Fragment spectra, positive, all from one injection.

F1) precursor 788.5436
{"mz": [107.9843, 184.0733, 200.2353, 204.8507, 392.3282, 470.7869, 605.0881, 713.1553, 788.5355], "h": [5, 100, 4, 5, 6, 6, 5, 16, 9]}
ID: Likely formula C42H78NO10P ([M+H]+, ion C42H79NO10P+). RT = 8.5 min.
Annotated peaks: 788.5355 C42H79NO10P+ (precursor); 392.3282 C21H47NO3P+; 184.0733 C5H15NO4P+; 107.9843 CH3NO3P+

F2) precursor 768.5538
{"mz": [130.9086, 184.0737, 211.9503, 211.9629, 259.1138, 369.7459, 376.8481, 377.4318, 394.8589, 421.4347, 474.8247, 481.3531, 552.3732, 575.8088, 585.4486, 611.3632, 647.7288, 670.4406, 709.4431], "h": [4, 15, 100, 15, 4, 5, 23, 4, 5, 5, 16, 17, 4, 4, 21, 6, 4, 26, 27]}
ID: Tentative composition C43H79NO8P+. Some main peaks are unassigned, so the spectrum may be mixed. RT = 8.4 min

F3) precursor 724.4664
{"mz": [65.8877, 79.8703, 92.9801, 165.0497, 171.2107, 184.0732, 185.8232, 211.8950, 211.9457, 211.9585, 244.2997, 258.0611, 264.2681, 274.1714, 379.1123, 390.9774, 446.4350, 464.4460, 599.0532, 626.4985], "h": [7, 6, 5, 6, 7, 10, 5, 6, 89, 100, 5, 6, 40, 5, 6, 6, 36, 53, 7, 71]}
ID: Tentative composition C36H70NO11S+. This scan alone may not settle the call. RT = 8.4 min.
Annotated peaks: 626.4985 C36H68NO7+ (H2O4S lost); 464.4460 C30H58NO2+; 446.4350 C30H56NO+; 264.2681 C18H34N+; 258.0611 C10H12NO7+; 184.0732 C9H12O4+•; 171.2107 C12H27+

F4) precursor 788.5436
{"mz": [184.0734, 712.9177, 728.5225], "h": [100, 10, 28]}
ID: Likely formula C42H78NO10P ([M+H]+, ion C42H79NO10P+). This scan alone may not settle the call. RT = 8.6 min.
Annotated peaks: 728.5225 C40H75NO8P+ (C2H4O2 lost); 184.0734 C5H15NO4P+

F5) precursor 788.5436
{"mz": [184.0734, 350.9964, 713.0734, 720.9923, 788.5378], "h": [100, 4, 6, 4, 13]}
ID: Likely formula C42H78NO10P ([M+H]+, ion C42H79NO10P+). Class: Glycerophospholipids. RT = 9.0 min.
Annotated peaks: 788.5378 C42H79NO10P+ (precursor); 184.0734 C5H15NO4P+

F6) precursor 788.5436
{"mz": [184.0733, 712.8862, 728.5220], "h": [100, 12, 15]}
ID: Likely formula C42H78NO10P ([M+H]+, ion C42H79NO10P+). RT = 8.5 min.
Annotated peaks: 728.5220 C40H75NO8P+ (C2H4O2 lost); 184.0733 C5H15NO4P+

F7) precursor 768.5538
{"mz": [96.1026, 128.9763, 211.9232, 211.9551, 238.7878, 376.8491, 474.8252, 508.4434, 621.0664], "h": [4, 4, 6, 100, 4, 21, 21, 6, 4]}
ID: Tentative composition C43H79NO8P+. Some main peaks are unassigned, so the spectrum may be mixed. RT = 8.8 min

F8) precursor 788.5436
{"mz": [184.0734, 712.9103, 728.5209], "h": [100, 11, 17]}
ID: Likely formula C42H78NO10P ([M+H]+, ion C42H79NO10P+). This scan alone may not settle the call. RT = 8.8 min.
Annotated peaks: 184.0734 C5H15NO4P+

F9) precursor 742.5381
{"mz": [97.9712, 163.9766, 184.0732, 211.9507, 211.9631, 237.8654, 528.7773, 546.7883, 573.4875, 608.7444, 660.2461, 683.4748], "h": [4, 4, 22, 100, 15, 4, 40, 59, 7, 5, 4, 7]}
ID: Tentative composition C41H77NO8P+. This scan alone may not settle the call. Some main peaks are unassigned, so the spectrum may be mixed. RT = 9.0 min

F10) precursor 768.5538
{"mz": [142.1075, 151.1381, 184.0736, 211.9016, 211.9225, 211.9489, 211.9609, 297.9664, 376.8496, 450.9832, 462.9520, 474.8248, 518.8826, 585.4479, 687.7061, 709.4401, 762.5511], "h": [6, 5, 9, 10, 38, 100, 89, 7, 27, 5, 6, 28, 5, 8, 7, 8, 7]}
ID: Tentative composition C43H79NO8P+. Some main peaks are unassigned, so the spectrum may be mixed. RT = 8.6 min

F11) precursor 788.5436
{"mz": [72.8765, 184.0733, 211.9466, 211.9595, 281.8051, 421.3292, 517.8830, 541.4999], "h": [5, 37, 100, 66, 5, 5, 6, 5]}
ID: Tentative composition C42H79NO10P+. RT = 8.4 min.
Annotated peaks: 541.4999 C37H65O2+; 184.0733 C5H15NO4P+

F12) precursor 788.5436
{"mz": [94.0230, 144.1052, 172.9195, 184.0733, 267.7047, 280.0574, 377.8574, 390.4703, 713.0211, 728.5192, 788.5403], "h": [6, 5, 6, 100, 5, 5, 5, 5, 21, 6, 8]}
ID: Likely formula C42H78NO10P ([M+H]+, ion C42H79NO10P+). Class: Glycerophospholipids. RT = 9.1 min.
Annotated peaks: 788.5403 C42H79NO10P+ (precursor); 280.0574 C9H15NO7P+; 184.0733 C5H15NO4P+

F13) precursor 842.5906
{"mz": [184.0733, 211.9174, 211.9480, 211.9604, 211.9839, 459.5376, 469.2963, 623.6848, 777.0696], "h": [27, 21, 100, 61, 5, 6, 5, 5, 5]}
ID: Tentative composition C46H85NO10P+. Some main peaks are unassigned, so the spectrum may be mixed. RT = 9.2 min

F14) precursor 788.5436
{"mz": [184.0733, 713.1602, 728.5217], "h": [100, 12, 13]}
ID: Likely formula C42H78NO10P ([M+H]+, ion C42H79NO10P+). RT = 8.7 min.
Annotated peaks: 728.5217 C40H75NO8P+ (C2H4O2 lost); 184.0733 C5H15NO4P+

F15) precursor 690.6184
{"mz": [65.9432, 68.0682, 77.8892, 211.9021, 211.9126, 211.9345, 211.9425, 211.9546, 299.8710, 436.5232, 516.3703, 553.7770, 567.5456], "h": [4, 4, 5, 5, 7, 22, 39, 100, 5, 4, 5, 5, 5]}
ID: Likely inorganic or metal-containing ion. RT = 8.7 min

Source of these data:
Organism or sample type: Saccharomyces cerevisiae
MS platform: Q Exactive
Material: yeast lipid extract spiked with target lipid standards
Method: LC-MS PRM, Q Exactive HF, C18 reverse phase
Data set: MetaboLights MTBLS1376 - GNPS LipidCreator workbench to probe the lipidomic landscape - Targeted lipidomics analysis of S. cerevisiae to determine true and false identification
